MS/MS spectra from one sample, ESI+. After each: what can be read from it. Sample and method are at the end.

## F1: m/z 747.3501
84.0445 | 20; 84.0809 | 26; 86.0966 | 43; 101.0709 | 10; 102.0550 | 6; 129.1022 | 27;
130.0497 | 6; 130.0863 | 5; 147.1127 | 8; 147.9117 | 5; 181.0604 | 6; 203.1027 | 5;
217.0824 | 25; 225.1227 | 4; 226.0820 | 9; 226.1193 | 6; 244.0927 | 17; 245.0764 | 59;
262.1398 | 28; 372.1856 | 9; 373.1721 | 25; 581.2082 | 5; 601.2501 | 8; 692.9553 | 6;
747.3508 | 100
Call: By mass alone: 147.1127 C6H15N2O2+, 130.0863 C6H12NO2+, 130.0497 C5H8NO3+, 129.1022 C6H13N2O+, 102.0550 C4H8NO2+, 101.0709 C4H9N2O+, 86.0966 C5H12N+, 84.0809 C5H10N+, 84.0445 C4H6NO+. Possible markers: 86.0966 (leucine or isoleucine immonium), 84.0809 (lysine or pipecolate immonium), 84.0445 (glutamate or glutamine fragment). No confident formula. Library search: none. Elutes at 38 s.

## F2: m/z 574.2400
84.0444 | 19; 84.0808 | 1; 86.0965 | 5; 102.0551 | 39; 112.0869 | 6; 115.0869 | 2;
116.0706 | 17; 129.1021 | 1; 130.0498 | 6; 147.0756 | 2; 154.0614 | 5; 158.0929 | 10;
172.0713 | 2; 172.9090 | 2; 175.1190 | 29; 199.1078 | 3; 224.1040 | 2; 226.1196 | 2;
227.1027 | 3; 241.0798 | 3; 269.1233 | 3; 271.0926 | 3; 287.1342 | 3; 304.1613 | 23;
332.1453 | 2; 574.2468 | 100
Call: By mass alone: 130.0498 C5H8NO3+, 116.0706 C5H10NO2+, 115.0869 C5H11N2O+, 112.0869 C5H10N3+, 102.0551 C4H8NO2+, 86.0965 C5H12N+, 84.0444 C4H6NO+. Possible markers: 84.0444 (glutamate or glutamine fragment). No confident formula. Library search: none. Elutes at 39 s.

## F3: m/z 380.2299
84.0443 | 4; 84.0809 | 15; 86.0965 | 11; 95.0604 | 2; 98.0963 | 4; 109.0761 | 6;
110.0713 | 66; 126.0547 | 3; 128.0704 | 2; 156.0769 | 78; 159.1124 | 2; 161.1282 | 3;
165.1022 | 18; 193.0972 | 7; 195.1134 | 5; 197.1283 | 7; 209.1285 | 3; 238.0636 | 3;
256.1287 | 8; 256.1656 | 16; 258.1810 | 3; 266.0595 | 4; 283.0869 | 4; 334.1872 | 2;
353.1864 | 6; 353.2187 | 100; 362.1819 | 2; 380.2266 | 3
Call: Neutral losses: HCN to 353.2187. By mass alone: 165.1022 C9H13N2O+, 156.0769 C6H10N3O2+, 110.0713 C5H8N3+, 109.0761 C6H9N2+, 86.0965 C5H12N+, 84.0809 C5H10N+. Possible markers: 110.0713 (histidine immonium), 84.0809 (lysine or pipecolate immonium). Tentative formulas, best first: C18H30N5O4+ (88% of fragment height). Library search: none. Elutes at 48 s.

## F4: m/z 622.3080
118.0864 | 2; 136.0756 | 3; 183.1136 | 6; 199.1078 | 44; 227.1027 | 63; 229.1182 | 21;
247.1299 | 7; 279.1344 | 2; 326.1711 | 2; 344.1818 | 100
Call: No confident formula. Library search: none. Elutes at 49 s.

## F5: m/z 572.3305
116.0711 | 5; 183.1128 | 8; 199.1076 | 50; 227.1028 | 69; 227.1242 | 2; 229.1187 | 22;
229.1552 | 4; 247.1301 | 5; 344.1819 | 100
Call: No confident formula. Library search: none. Elutes at 49 s.

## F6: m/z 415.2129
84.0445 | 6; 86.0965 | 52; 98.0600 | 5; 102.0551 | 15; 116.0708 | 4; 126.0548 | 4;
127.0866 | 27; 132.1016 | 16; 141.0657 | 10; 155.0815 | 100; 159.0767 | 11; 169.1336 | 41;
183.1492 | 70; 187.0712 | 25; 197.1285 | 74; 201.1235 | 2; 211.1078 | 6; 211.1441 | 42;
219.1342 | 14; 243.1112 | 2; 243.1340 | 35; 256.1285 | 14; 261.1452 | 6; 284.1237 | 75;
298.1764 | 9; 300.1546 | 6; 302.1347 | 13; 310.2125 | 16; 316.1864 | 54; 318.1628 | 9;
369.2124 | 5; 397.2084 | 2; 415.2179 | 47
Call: By mass alone: 169.1336 C9H17N2O+, 159.0767 C6H11N2O3+, 155.0815 C7H11N2O2+, 141.0657 C6H9N2O2+, 127.0866 C6H11N2O+, 102.0551 C4H8NO2+, 98.0600 C5H8NO+, 86.0965 C5H12N+, 84.0445 C4H6NO+. Possible markers: 86.0965 (leucine or isoleucine immonium). No confident formula. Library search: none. Elutes at 89 s.

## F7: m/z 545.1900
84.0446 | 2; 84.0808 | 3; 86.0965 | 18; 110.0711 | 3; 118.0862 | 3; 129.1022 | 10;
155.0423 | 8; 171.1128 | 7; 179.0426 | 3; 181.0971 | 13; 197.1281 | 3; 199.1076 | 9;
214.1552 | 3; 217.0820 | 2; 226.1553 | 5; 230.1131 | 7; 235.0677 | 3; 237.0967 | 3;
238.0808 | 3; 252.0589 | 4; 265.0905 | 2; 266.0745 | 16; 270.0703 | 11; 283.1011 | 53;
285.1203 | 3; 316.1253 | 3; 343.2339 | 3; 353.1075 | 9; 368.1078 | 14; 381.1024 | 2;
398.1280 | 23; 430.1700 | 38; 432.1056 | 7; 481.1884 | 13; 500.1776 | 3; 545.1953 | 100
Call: By mass alone: 171.1128 C8H15N2O2+, 129.1022 C6H13N2O+, 118.0862 C5H12NO2+, 110.0711 C5H8N3+, 86.0965 C5H12N+, 84.0808 C5H10N+. Possible markers: 86.0965 (leucine or isoleucine immonium). No confident formula. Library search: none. Elutes at 91 s.

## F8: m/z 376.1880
84.0446 | 6 [C4H6NO+]; 84.0811 | 3; 86.0966 | 32 [C5H12N+]; 102.0553 | 3; 116.0706 | 34 [C5H10NO2+]; 125.0710 | 7 [C6H9N2O+];
132.1020 | 17 [C6H14NO2+]; 136.0757 | 33 [C8H10NO+]; 153.1023 | 15 [C8H13N2O+]; 155.0815 | 31 [C7H11N2O2+]; 181.0613 | 6 [C8H9N2O3+]; 181.0972 | 26 [C9H13N2O2+];
183.0759 | 5 [C8H11N2O3+]; 199.0710 | 4 [C8H11N2O4+]; 200.0738 | 3; 201.1235 | 2; 217.0814 | 4; 217.1009 | 9 [C17H13+];
220.1440 | 4; 221.1290 | 5 [C12H17N2O2+]; 227.0660 | 5 [C9H11N2O5+]; 229.1548 | 33 [C11H21N2O3+]; 233.1285 | 100 [C13H17N2O2+]; 239.1393 | 5 [C12H19N2O3+];
245.0961 | 14 [C18H13O+]; 247.1284 | 3; 261.1232 | 40 [C14H17N2O3+]; 266.1494 | 5 [C13H20N3O3+]; 267.1339 | 27 [C13H19N2O4+]; 279.1337 | 12 [C14H19N2O4+];
294.1802 | 14 [C15H24N3O3+]; 312.1915 | 52; 341.1534 | 3; 358.1800 | 27; 359.1634 | 3; 376.1898 | 33 [C19H26N3O5+ precursor]
Call: Tentatively Pro-Tyr-Pro, O=C(NC(Cc1ccc(O)cc1)C(=O)N1CCCC1C(=O)O)C1CCCN1 or a related isomer (C19H25N3O5, [M+H]+). This scan alone may not settle the call. Elutes at 91 s.
Chance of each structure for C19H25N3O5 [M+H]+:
  Pro-Tyr-Pro, O=C(NC(Cc1ccc(O)cc1)C(=O)N1CCCC1C(=O)O)C1CCCN1 (61%)
  other (39%)

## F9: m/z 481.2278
86.0968 | 11 [C5H12N+]; 90.9770 | 3; 110.0713 | 8 [C5H8N3+]; 120.0803 | 2 [C8H10N+]; 124.0373 | 2 [C4H7NNaO2+]; 134.1454 | 1;
136.0763 | 2 [C8H10NO+]; 138.0525 | 3 [C5H9NNaO2+]; 142.0478 | 2 [C4H9NNaO3+]; 156.0770 | 11 [C6H10N3O2+]; 171.1127 | 2 [C8H15N2O2+]; 185.1644 | 2 [C10H21N2O+];
199.1079 | 2 [C9H15N2O3+]; 233.1264 | 3 [C11H18N2NaO2+]; 235.1095 | 1; 239.0999 | 3 [C9H16N2NaO4+]; 251.1370 | 8 [C11H20N2NaO3+]; 253.0928 | 2;
265.1157 | 2 [C11H18N2NaO4+]; 269.1602 | 3; 283.1270 | 3 [C11H20N2NaO5+]; 290.1855 | 7; 305.0874 | 2; 334.1743 | 1 [C15H25N3NaO4+];
352.1861 | 18 [C17H26N3O5+]; 380.1797 | 20 [C16H27N3NaO6+]; 402.2056 | 3; 407.0504 | 2; 419.2273 | 5 [C19H32N4NaO5+]; 435.0391 | 2;
463.2180 | 8 [C20H32N4NaO7+]; 464.1989 | 2 [C20H31N3NaO8+]; 481.2273 | 100 [C20H34N4NaO8+ precursor]
Call: Tentative composition C20H34N4NaO8+. This ion alone may not settle the call. Elutes at 94 s.

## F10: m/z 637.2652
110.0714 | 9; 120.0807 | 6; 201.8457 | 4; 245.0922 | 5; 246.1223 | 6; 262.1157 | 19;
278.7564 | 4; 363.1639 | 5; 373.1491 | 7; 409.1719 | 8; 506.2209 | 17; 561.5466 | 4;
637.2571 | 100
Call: By mass alone: 120.0807 C8H10N+, 110.0714 C5H8N3+. Possible markers: 120.0807 (phenylalanine immonium), 110.0714 (histidine immonium). No confident formula. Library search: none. Elutes at 94 s.

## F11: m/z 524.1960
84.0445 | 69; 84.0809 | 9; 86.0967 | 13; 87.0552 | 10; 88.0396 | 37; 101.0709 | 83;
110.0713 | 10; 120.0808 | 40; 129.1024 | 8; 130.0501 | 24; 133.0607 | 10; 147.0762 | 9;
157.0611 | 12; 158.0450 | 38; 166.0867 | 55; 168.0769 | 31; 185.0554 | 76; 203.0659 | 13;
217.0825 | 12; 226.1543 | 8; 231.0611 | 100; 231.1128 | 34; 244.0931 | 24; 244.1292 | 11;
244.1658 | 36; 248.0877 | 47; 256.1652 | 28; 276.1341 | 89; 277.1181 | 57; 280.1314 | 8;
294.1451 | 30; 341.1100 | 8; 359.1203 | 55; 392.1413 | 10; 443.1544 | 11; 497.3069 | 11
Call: By mass alone: 168.0769 C7H10N3O2+, 166.0867 C9H12NO2+, 158.0450 C6H8NO4+, 157.0611 C6H9N2O3+, 147.0762 C5H11N2O3+, 130.0501 C5H8NO3+, 129.1024 C6H13N2O+, 120.0808 C8H10N+, 110.0713 C5H8N3+, 101.0709 C4H9N2O+, 88.0396 C3H6NO2+, 87.0552 C3H7N2O+, 86.0967 C5H12N+, 84.0809 C5H10N+, 84.0445 C4H6NO+. Possible markers: 120.0808 (phenylalanine immonium), 84.0445 (glutamate or glutamine fragment). No confident formula. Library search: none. Elutes at 99 s.

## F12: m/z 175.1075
86.0965 | 100 [C5H12N+]; 129.1022 | 20 [C6H13N2O+]; 132.1019 | 21 [C6H14NO2+]
Call: Tentatively 2-(carbamoylamino)-3-methylpentanoic acid, CCC(C)C(NC(N)=O)C(=O)O or a related isomer (C7H14N2O3, [M+H]+). Likely class: Carboxylic acids and derivatives. Elutes at 99 s.
Chance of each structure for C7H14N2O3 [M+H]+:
  2-(carbamoylamino)-3-methylpentanoic acid, CCC(C)C(NC(N)=O)C(=O)O (40%)
  CC(C)CC(NC(N)=O)C(=O)O (4%)
  other (56%)

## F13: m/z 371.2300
84.0445 | 8 [C4H6NO+]; 84.0809 | 22 [C5H10N+]; 86.0966 | 57 [C5H12N+]; 97.1036 | 2; 110.0712 | 3; 118.0862 | 4 [C5H12NO2+];
127.0866 | 74 [C6H11N2O+]; 129.1022 | 97 [C6H13N2O+]; 139.0869 | 3; 150.0527 | 5; 154.0838 | 4; 155.0815 | 100 [C7H11N2O2+];
169.1340 | 3; 195.1125 | 2; 197.0897 | 17; 203.1394 | 3; 209.0921 | 4; 222.1243 | 13 [C11H16N3O2+];
223.1085 | 3; 225.1596 | 5 [C12H21N2O2+]; 226.1556 | 15 [C11H20N3O2+]; 233.7677 | 2; 240.1344 | 29 [C11H18N3O3+]; 248.1115 | 2;
254.1495 | 36 [C12H20N3O3+]; 258.1459 | 12; 282.1464 | 3; 308.1974 | 4 [C16H26N3O3+]; 314.2023 | 3; 353.2224 | 4;
371.2313 | 35 [C17H31N4O5+ precursor]
Call: Composition C17H31N4O5+; not identified further. This scan alone may not settle the call. Elutes at 100 s.
Chance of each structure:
  Glu-Lys-Leu, CC(C)CC(NC(=O)C(CCCCN)NC(=O)C(N)CCC(=O)O)C(=O)O as [M+H-H2O]+ (4%)
  CC(C)CC(NC(=O)C(CCCCN)NC(=O)C1CCC(=O)N1)C(=O)O as [M+H]+ (in silico) (3%)
  Glu-Lys-Ile, CCC(C)C(NC(=O)C(CCCCN)NC(=O)C(N)CCC(=O)O)C(=O)O as [M+H-H2O]+ (3%)
  other (90%)

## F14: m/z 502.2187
84.0445 | 92 [C4H6NO+]; 85.0478 | 22; 86.0965 | 33 [C5H12N+]; 87.0997 | 10; 102.0549 | 100 [C4H8NO2+]; 103.0582 | 22;
129.0660 | 6 [C5H9N2O2+]; 130.0498 | 43 [C5H8NO3+]; 131.0533 | 12; 141.0658 | 5 [C6H9N2O2+]; 148.0603 | 54 [C5H10NO4+]; 149.0643 | 15;
195.0762 | 5 [C9H11N2O3+]; 196.0801 | 3; 197.1283 | 54 [C10H17N2O2+]; 198.1319 | 45; 213.0869 | 5 [C9H13N2O4+]; 214.0910 | 3;
223.0725 | 2; 225.1236 | 19 [C11H17N2O3+]; 226.1267 | 21; 241.0818 | 32 [C10H13N2O5+]; 242.0852 | 25; 259.0923 | 47 [C10H15N2O6+];
260.0954 | 39 [C17H12N2O+•]; 277.1027 | 4; 278.1059 | 4; 326.1716 | 2; 327.1740 | 6 [C24H23O+]; 354.1667 | 5 [C16H24N3O6+];
355.1684 | 12 [C23H21N3O+•]; 447.3505 | 3
Call: Tentative composition C25H32N3O8+. Elutes at 115 s.

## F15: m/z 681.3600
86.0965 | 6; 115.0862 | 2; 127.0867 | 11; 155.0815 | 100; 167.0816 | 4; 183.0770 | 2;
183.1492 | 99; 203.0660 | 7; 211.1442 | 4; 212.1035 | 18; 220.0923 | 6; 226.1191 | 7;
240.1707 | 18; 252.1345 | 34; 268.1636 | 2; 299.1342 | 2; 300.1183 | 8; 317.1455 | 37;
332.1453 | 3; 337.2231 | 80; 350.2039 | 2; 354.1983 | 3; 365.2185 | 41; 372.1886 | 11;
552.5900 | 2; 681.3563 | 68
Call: By mass alone: 155.0815 C7H11N2O2+, 127.0867 C6H11N2O+, 86.0965 C5H12N+. No confident formula. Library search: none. Elutes at 116 s.

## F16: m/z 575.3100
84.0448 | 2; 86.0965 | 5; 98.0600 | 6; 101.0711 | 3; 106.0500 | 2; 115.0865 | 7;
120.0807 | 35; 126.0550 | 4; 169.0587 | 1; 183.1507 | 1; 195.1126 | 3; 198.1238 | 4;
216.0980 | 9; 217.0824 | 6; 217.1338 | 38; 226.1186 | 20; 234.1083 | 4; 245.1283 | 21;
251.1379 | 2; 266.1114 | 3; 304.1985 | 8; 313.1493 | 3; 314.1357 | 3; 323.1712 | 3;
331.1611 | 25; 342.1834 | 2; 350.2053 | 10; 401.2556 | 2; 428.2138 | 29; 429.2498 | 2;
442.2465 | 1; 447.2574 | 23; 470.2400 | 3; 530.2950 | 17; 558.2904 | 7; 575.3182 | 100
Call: By mass alone: 126.0550 C6H8NO2+, 120.0807 C8H10N+, 115.0865 C5H11N2O+, 101.0711 C4H9N2O+, 98.0600 C5H8NO+, 86.0965 C5H12N+, 84.0448 C4H6NO+. Possible markers: 120.0807 (phenylalanine immonium). No confident formula. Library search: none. Elutes at 122 s.

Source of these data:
The study covers: Pseudomonas, Bacillus
MS platform: Q Exactive
Preparation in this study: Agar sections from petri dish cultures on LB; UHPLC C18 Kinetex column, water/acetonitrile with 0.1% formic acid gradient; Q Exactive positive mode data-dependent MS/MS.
Sample: medium: LB agar; time: 96 h
Study: Pseud Bac timecourse 2
Accession: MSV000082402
